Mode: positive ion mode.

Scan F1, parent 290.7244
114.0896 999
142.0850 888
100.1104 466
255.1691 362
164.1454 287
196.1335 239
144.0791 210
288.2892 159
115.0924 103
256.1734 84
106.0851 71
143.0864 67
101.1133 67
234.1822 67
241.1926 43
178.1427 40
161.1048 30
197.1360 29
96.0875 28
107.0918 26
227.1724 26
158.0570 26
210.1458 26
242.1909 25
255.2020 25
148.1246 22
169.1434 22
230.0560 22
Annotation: No formula scored well. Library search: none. Retention 8.7 min.

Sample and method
Species: Xenorhabdus
Acquired on: impact
Preparation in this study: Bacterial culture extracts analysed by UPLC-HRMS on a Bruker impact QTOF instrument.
Study: Xenorhabdus Photorhabdus GoetheUni
MassIVE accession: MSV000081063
